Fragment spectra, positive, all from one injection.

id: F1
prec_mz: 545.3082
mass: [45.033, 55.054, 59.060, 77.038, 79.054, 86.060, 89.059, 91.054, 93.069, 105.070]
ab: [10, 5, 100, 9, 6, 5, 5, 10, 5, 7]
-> Ion formula probably C29H46NaO8+. Some main peaks are unassigned, so the spectrum may be mixed. It comes off at 472 s.

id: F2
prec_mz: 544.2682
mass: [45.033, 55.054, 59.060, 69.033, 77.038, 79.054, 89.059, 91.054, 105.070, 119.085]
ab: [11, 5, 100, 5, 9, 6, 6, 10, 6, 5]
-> Fragments with one fitting formula: 119.085 C9H11+, 105.070 C8H9+, 91.054 C7H7+, 89.059 C4H9O2+, 59.060 C2H7N2+. No formula scored well. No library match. It comes off at 473 s.

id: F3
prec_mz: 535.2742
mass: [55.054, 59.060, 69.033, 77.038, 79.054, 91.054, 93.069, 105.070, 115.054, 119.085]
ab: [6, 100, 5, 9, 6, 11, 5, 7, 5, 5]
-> Fragments with one fitting formula: 119.085 C9H11+, 105.070 C8H9+, 91.054 C7H7+, 77.038 C6H5+, 59.060 C2H7N2+. No formula scored well. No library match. It comes off at 480 s.

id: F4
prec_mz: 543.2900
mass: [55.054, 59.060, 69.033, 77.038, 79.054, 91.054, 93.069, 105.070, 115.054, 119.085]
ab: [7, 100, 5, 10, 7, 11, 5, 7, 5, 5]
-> Fragments with one fitting formula: 105.070 C8H9+, 91.054 C7H7+, 59.060 C2H7N2+. No formula scored well. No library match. It comes off at 481 s.

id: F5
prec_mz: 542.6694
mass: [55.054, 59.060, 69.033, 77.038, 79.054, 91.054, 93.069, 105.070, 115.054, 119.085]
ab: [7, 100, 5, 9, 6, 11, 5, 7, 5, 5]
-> Fragments with one fitting formula: 105.070 C8H9+, 91.054 C7H7+, 69.033 C4H5O+, 59.060 C2H7N2+. No formula scored well. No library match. It comes off at 482 s.

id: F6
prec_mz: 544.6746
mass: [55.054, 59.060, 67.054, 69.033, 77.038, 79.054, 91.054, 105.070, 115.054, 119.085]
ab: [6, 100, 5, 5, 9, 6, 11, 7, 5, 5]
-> Fragments with one fitting formula: 119.085 C9H11+, 105.070 C8H9+, 91.054 C7H7+, 59.060 C2H7N2+. No formula scored well. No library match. It comes off at 484 s.

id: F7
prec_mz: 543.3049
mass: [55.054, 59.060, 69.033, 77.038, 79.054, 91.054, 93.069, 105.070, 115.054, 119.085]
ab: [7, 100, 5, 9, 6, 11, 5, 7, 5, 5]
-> Fragments with one fitting formula: 119.085 C9H11+, 105.070 C8H9+, 91.054 C7H7+, 69.033 C4H5O+, 59.060 C2H7N2+. No formula scored well. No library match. It comes off at 486 s.

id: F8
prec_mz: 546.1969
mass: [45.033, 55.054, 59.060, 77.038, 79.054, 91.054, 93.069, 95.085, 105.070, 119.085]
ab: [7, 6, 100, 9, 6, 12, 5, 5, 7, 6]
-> Fragments with one fitting formula: 119.085 C9H11+, 105.070 C8H9+, 91.054 C7H7+, 59.060 C2H7N2+. No formula scored well. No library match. It comes off at 487 s.

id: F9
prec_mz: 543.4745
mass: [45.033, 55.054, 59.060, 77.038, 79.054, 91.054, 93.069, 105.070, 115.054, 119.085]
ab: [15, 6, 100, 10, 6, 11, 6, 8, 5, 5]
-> Fragments with one fitting formula: 119.085 C9H11+, 105.070 C8H9+, 91.054 C7H7+. No formula scored well. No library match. It comes off at 489 s.

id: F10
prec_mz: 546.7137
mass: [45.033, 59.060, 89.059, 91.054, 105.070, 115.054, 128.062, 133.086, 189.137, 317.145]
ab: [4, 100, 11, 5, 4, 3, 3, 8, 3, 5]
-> Fragments with one fitting formula: 133.086 C6H13O3+, 89.059 C4H9O2+, 59.060 C2H7N2+. No formula scored well. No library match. It comes off at 489 s.

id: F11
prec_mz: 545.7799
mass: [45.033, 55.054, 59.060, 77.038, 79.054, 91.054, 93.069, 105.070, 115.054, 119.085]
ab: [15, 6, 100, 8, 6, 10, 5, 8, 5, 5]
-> Fragments with one fitting formula: 119.085 C9H11+, 105.070 C8H9+, 91.054 C7H7+, 59.060 C2H7N2+. No formula scored well. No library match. It comes off at 490 s.

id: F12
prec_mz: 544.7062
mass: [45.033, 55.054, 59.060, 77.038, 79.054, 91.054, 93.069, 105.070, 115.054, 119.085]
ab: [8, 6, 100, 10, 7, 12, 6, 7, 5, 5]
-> Fragments with one fitting formula: 119.085 C9H11+, 105.070 C8H9+, 91.054 C7H7+, 59.060 C2H7N2+. No formula scored well. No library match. It comes off at 491 s.

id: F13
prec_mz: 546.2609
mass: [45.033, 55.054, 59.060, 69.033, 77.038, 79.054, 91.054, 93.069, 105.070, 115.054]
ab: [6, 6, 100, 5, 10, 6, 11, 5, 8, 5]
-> Fragments with one fitting formula: 105.070 C8H9+, 91.054 C7H7+, 69.033 C4H5O+, 59.060 C2H7N2+. No formula scored well. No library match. It comes off at 492 s.

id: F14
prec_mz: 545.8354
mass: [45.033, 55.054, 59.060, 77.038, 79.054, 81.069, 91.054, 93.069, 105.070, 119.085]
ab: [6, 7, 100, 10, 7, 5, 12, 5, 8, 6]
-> Fragments with one fitting formula: 119.085 C9H11+, 105.070 C8H9+, 91.054 C7H7+. No formula scored well. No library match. It comes off at 500 s.

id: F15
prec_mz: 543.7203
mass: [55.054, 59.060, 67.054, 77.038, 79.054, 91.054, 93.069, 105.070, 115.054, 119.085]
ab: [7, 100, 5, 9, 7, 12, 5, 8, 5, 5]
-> Fragments with one fitting formula: 119.085 C9H11+, 105.070 C8H9+, 91.054 C7H7+. No formula scored well. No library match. It comes off at 503 s.

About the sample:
Organism listed for the study: Water
Preparation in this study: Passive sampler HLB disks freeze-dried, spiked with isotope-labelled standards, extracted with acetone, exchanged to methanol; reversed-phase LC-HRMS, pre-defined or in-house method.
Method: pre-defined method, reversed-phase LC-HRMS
Material: drinking water passive sampler extract
MassIVE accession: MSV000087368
